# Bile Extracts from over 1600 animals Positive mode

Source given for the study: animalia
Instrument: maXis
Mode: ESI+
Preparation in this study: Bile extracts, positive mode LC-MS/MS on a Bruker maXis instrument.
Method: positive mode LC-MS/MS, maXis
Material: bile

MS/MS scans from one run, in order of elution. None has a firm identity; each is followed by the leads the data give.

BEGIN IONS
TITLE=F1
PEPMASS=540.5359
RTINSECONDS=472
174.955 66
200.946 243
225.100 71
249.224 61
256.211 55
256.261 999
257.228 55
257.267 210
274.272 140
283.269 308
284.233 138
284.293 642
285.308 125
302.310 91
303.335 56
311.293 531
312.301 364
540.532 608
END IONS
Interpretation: Ion formula probably C34H70NO3+. This scan alone may not settle the call.

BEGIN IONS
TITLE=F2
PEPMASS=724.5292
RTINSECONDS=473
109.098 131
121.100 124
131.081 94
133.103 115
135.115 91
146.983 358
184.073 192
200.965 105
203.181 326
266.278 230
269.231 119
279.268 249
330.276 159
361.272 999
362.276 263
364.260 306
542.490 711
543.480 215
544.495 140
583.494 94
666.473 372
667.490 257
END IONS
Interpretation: Ion formula probably C41H75NO7P+. This scan alone may not settle the call. (p = 0.83).
Fragment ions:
  542.490 C36H64NO2+
  361.272 C23H37O3+
  279.268 C19H35O+
  203.181 C15H23+
  184.073 C5H15NO4P+
  146.983 C4H4O4P+
  121.100 C9H13+

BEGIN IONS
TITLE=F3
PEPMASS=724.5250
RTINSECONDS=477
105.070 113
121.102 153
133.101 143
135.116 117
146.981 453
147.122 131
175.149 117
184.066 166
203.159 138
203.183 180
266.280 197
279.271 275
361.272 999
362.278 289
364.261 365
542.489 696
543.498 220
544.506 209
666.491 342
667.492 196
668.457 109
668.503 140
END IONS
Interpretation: Tentatively the lipid PE O-36:5 (C41H74NO7P, [M+H]+). (p = 0.53).
Fragment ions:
  668.503 C38H71NO6P+ loss of C3H4O
  666.491 C38H69NO6P+ loss of C3H6O
  544.506 C36H66NO2+
  361.272 C23H37O3+
  175.149 C13H19+
  135.116 C10H15+
  133.101 C10H13+
  121.102 C9H13+
  105.070 C8H9+

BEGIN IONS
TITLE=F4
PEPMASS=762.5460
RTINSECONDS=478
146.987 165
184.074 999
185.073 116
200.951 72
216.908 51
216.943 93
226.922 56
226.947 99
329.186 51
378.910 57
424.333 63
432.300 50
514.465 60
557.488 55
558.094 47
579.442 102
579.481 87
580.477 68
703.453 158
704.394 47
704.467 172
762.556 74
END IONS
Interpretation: The ion is C42H78NNaO7P+. Class: Glycerophospholipids. This scan alone may not settle the call. (p = 0.96).
Fragment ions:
  704.467 C38H68NNaO7P+ loss of C4H10

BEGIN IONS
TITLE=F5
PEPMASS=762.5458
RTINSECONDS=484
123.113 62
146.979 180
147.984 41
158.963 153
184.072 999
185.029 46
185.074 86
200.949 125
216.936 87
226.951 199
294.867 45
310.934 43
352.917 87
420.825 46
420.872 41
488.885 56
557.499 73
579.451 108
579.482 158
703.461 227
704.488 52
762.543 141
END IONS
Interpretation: Ion formula probably C42H78NNaO7P+. This scan alone may not settle the call. (p = 0.82).
Fragment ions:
  762.543 C42H78NNaO7P+ precursor
  703.461 C39H69NaO7P+ loss of C3H9N

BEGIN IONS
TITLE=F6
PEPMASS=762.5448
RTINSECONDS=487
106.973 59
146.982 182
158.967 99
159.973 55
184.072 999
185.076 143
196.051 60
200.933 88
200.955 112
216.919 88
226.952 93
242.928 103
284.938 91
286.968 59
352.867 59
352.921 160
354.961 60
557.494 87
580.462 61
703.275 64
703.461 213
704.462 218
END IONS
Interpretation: Tentatively the lipid PC 36:5 (C44H78NO8P, [M+H-H2O]+). (p = 0.60).
Fragment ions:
  704.462 C40H67NO7P+ loss of C4H10
  557.494 C37H65O3+
  184.072 C5H15NO4P+

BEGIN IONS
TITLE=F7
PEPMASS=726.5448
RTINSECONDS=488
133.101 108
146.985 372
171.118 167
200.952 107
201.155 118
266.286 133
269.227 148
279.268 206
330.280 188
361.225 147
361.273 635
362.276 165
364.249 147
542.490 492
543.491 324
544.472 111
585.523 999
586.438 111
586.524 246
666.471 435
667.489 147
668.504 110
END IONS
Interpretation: Ion formula probably C41H77NO7P+. Class: Glycerophospholipids. (p = 0.61).
Fragment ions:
  668.504 C38H71NO6P+ loss of C3H6O
  585.523 C39H69O3+
  544.472 C35H62NO3+
  542.490 C36H64NO2+
  364.249 C21H34NO4+
  361.273 C23H37O3+
  330.280 C22H36NO+
  279.268 C19H35O+
  269.227 C20H29+
  266.286 C18H36N+
  171.118 C13H15+
  146.985 C4H4O4P+
  133.101 C10H13+

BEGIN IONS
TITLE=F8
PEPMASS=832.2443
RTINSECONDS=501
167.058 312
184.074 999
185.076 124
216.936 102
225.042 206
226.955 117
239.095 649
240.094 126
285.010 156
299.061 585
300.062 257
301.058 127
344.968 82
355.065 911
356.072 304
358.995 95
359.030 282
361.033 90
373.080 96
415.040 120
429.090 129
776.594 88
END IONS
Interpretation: Reads as siloxane background ion. (p = 0.95)

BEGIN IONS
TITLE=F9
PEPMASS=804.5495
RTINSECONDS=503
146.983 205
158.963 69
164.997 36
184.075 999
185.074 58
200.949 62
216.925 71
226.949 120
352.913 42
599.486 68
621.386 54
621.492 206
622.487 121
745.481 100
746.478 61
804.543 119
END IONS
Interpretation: Likely the lipid PC 38:7 (C46H78NO8P, [M+H]+). (p = 0.89).
Fragment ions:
  804.543 C46H79NO8P+ precursor
  746.478 C42H69NO8P+ loss of C4H10
  745.481 C43H70O8P+ loss of C3H9N
  621.492 C41H65O4+
  621.386 C35H58O7P+
  184.075 C12H10NO+
  146.983 C4H4O4P+

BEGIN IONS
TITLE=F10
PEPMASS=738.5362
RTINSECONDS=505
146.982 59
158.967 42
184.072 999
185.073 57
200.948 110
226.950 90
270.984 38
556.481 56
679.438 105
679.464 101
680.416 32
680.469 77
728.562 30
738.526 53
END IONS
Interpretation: Tentatively the lipid PC O-34:5 (C42H76NO7P, [M+H]+). This scan alone may not settle the call. (p = 0.65).
Fragment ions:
  680.469 C38H67NO7P+ loss of C4H10
  679.464 C39H68O7P+ loss of C3H9N
  556.481 C33H67NO3P+
  184.072 C5H15NO4P+

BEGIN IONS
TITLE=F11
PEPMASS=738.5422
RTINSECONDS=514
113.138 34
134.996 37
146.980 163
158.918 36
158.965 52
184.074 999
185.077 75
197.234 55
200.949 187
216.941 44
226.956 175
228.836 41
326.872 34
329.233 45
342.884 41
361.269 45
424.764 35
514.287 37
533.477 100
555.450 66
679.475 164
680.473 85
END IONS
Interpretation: Likely the lipid PC O-34:5 (C42H76NO7P, [M+H]+). (p = 0.76).
Fragment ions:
  679.475 C39H68O7P+ loss of C3H9N

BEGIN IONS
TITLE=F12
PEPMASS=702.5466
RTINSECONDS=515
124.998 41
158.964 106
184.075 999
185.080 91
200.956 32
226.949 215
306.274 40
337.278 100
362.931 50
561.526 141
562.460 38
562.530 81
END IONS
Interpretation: The ion is C39H77NO7P+. This scan alone may not settle the call. (p = 0.96).
Fragment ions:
  562.530 C33H73NO3P+
  561.526 C37H69O3+
  124.998 C2H6O4P+

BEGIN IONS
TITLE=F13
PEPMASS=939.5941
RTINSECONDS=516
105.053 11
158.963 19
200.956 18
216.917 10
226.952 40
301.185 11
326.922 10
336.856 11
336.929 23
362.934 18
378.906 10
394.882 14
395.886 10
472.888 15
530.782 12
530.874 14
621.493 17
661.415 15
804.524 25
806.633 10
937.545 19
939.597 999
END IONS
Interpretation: Ion formula probably C51H88O13P+. This scan alone may not settle the call.

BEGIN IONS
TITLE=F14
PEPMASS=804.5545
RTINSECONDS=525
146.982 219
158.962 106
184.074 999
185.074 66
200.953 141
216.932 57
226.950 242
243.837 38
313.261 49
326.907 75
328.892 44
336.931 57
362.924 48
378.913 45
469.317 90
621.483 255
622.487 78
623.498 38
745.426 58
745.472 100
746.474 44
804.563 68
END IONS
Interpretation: C46H79NO8P+; most likely C46H78NO8P as [M+H]+. No structure assigned. Class: Glycerophospholipids. (p = 0.86).
Fragment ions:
  146.982 C4H4O4P+

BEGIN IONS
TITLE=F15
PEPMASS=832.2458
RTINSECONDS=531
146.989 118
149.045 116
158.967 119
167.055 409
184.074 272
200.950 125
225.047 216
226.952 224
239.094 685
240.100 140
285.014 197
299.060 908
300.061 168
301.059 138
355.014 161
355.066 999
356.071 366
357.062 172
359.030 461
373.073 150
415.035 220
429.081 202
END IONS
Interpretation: Reads as siloxane background ion. (p = 0.95)

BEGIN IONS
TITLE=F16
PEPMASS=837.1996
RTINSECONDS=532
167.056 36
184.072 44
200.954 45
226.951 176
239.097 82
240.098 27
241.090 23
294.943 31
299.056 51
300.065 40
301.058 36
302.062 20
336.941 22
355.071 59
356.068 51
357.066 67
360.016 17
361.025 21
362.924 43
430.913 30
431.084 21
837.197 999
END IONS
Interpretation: Reads as siloxane background ion. This scan alone may not settle the call. (p = 0.93)

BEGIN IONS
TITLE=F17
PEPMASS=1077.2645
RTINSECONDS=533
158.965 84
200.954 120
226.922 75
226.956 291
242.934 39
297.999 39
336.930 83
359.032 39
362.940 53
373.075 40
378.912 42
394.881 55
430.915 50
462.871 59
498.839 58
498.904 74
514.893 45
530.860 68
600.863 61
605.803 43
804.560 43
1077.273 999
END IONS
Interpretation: Reads as siloxane background ion. This scan alone may not settle the call. (p = 0.93)

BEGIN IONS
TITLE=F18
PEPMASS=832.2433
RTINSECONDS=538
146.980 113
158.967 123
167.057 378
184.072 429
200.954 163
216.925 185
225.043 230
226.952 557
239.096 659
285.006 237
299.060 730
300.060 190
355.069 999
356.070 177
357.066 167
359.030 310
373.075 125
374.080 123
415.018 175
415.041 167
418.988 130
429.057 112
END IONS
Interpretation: Reads as siloxane background ion. This scan alone may not settle the call. (p = 0.93)

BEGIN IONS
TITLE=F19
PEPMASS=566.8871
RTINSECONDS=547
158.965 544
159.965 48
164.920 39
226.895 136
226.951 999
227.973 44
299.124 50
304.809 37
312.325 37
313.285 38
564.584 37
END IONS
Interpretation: Reads as inorganic or metal-containing ion. (p = 0.80)

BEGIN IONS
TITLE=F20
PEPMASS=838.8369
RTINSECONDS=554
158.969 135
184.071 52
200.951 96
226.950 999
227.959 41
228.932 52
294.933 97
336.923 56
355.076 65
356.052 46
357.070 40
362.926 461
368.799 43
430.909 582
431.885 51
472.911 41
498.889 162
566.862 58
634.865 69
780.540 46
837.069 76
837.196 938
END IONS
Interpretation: Probably not a sample metabolite as such: salt cluster ion, C12H8O20F6Na11+. This scan alone may not settle the call. (p = 0.88)

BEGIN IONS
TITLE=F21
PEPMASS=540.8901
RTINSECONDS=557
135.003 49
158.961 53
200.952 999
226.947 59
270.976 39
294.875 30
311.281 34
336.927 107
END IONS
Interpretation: Reads as inorganic or metal-containing ion. (p = 0.80)

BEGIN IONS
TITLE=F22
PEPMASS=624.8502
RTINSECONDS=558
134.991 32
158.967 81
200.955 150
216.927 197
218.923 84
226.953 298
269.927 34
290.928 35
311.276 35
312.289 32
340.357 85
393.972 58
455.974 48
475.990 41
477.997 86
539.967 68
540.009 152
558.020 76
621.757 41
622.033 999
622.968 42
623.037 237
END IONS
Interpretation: Reads as inorganic or metal-containing ion. This scan alone may not settle the call. (p = 0.67)
